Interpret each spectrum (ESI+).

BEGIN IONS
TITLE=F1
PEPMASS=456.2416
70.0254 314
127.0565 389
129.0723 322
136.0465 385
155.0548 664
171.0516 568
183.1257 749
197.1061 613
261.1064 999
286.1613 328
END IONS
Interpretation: Not annotated. Retention 1.5 min.

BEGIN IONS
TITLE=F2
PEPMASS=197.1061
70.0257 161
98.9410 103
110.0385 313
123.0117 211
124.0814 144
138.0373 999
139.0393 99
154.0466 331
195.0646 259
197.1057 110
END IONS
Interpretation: No confident match or formula. Retention 1.9 min.

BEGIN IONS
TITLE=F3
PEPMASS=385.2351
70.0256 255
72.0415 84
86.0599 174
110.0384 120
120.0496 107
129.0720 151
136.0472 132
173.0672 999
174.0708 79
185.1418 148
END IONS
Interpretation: Low-mass fragments fit 86.0599 C4H8NO+. Retention 1.3 min.

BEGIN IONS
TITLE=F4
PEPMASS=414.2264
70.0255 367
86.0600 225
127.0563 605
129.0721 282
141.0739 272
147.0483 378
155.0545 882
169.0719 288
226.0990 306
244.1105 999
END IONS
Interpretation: Low-mass fragments fit 86.0600 C4H8NO+. Retention 1.0 min.

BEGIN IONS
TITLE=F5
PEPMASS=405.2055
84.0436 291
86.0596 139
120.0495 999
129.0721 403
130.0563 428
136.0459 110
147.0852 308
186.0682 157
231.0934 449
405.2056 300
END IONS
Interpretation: Low-mass fragments fit 86.0596 C4H8NO+, 84.0436 C4H6NO+. Commonly read as 84.0436 (glutamate or glutamine fragment), though other structures fit. Retention 1.4 min.

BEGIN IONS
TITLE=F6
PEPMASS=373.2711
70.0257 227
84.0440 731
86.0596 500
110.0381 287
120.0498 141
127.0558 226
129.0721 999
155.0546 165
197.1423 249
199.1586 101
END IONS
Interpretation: Low-mass fragments fit 86.0596 C4H8NO+, 84.0440 C4H6NO+. Commonly read as 84.0440 (glutamate or glutamine fragment), though other structures fit. Retention 1.9 min.

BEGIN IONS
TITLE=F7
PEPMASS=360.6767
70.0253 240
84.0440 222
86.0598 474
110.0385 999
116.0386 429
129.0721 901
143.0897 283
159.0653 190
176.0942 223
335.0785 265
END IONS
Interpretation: Low-mass fragments fit 86.0598 C4H8NO+, 84.0440 C4H6NO+. Commonly read as 84.0440 (glutamate or glutamine fragment), though other structures fit. Retention 1.5 min.

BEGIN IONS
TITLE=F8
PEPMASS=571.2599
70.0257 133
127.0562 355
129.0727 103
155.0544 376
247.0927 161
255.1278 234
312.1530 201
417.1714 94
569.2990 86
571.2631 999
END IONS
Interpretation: Unknown. Retention 1.1 min.

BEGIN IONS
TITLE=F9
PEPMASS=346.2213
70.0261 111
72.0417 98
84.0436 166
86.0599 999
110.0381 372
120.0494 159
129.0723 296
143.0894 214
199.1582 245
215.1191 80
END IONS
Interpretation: Low-mass fragments fit 86.0599 C4H8NO+, 84.0436 C4H6NO+. Commonly read as 84.0436 (glutamate or glutamine fragment), though other structures fit. Retention 1.5 min.

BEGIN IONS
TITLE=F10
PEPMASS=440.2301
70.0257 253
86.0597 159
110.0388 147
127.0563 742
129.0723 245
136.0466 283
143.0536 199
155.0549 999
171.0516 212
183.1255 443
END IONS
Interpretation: Low-mass fragments fit 86.0597 C4H8NO+. Retention 1.4 min.

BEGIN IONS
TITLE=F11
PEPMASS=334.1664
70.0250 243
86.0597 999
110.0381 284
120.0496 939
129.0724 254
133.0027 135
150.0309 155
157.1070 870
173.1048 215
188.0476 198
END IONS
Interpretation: Low-mass fragments fit 86.0597 C4H8NO+. Retention 1.8 min.

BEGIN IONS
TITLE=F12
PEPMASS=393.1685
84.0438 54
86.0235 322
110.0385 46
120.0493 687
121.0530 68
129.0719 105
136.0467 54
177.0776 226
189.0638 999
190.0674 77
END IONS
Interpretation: Low-mass fragments fit 86.0235 C3H4NO2+, 84.0438 C4H6NO+. Retention 0.8 min.

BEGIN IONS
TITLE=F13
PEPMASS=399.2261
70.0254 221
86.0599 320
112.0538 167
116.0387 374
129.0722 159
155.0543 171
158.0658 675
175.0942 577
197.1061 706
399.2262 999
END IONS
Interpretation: Low-mass fragments fit 86.0599 C4H8NO+. Retention 0.9 min.

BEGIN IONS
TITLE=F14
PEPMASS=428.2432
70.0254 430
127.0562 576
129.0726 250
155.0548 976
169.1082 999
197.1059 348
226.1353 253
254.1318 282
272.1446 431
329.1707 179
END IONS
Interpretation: Low-mass fragments fit 169.1082 C7H13N4O+. Retention 1.5 min.

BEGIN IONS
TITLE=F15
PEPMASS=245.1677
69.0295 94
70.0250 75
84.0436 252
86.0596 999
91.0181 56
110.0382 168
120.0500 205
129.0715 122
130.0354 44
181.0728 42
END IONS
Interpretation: Low-mass fragments fit 86.0596 C4H8NO+, 84.0436 C4H6NO+. Commonly read as 84.0436 (glutamate or glutamine fragment), though other structures fit. Retention 1.3 min.

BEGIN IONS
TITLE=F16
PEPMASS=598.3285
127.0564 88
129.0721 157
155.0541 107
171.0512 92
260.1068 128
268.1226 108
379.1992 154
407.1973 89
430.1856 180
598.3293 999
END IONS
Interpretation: No confident match or formula. Retention 1.6 min.

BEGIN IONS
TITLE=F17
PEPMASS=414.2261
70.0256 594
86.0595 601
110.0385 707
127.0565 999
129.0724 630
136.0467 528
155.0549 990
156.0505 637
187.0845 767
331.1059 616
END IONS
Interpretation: Low-mass fragments fit 86.0595 C4H8NO+. Retention 1.7 min.

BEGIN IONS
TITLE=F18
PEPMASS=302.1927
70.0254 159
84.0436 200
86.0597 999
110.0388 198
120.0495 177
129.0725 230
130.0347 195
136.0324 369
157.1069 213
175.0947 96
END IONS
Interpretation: Low-mass fragments fit 86.0597 C4H8NO+, 84.0436 C4H6NO+. Commonly read as 84.0436 (glutamate or glutamine fragment), though other structures fit. Retention 1.8 min.

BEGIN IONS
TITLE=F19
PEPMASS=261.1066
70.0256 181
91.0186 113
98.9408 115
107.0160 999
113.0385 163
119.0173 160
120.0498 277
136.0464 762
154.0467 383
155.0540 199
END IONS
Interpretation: Low-mass fragments fit 113.0385 C9H5+. Retention 1.4 min.

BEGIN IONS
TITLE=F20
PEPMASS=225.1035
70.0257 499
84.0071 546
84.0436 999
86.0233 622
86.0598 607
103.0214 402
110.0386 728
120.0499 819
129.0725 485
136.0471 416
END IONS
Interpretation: Low-mass fragments fit 86.0598 C4H8NO+, 84.0436 C4H6NO+. Commonly read as 84.0436 (glutamate or glutamine fragment), though other structures fit. Retention 1.2 min.

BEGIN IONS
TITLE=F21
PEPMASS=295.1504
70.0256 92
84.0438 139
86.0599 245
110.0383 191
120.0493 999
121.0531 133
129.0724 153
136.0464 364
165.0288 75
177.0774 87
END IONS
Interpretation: Low-mass fragments fit 86.0599 C4H8NO+, 84.0438 C4H6NO+. Retention 0.9 min.

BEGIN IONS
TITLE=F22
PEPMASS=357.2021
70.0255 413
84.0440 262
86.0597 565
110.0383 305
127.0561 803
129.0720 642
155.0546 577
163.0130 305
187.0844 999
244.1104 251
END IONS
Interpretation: Low-mass fragments fit 86.0597 C4H8NO+, 84.0440 C4H6NO+. Commonly read as 84.0440 (glutamate or glutamine fragment), though other structures fit. Retention 0.9 min.

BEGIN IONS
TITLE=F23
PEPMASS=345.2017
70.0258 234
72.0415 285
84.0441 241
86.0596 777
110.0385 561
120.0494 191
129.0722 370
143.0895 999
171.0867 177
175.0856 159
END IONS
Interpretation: Low-mass fragments fit 86.0596 C4H8NO+, 84.0441 C4H6NO+. Commonly read as 84.0441 (glutamate or glutamine fragment), though other structures fit. Retention 1.7 min.

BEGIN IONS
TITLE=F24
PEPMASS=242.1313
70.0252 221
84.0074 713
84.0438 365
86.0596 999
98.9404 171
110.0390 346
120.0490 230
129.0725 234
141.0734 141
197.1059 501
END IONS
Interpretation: Low-mass fragments fit 86.0596 C4H8NO+, 84.0438 C4H6NO+. Commonly read as 84.0438 (glutamate or glutamine fragment), though other structures fit. Retention 1.2 min.

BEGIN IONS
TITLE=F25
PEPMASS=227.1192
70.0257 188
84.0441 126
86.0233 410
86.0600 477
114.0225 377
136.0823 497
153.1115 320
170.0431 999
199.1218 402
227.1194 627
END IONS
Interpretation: Low-mass fragments fit 84.0441 C4H6NO+. Retention 1.7 min.

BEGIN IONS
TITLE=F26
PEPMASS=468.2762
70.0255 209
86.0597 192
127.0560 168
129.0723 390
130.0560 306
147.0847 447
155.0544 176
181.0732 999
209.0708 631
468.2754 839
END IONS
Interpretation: Low-mass fragments fit 86.0597 C4H8NO+. Retention 1.4 min.

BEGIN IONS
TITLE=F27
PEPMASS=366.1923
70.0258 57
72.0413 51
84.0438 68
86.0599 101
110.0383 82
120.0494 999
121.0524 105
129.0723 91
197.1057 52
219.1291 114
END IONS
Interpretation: Low-mass fragments fit 86.0599 C4H8NO+, 84.0438 C4H6NO+. Retention 1.6 min.

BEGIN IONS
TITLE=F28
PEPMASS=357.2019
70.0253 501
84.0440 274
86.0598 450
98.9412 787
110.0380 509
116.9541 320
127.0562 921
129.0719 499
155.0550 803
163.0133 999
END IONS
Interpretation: Low-mass fragments fit 86.0598 C4H8NO+, 84.0440 C4H6NO+. Commonly read as 84.0440 (glutamate or glutamine fragment), though other structures fit. Retention 1.7 min.

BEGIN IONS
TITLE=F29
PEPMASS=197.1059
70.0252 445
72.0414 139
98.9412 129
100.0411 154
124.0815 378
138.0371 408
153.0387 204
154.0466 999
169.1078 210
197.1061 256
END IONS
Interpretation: Not annotated. Retention 1.4 min.

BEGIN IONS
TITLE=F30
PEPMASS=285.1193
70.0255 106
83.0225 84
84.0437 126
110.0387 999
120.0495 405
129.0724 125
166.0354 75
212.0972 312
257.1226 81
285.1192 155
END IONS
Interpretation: Low-mass fragments fit 84.0437 C4H6NO+. Retention 0.9 min.

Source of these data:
Species: Paenibacillus
Mass spectrometer: impact HD
This injection: material: bacterial culture extract; treatment: coffee extract; medium: Nutrient Broth; time: 48 h
Dataset: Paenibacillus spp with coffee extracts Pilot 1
Tags: Paenibacillus, Coffee
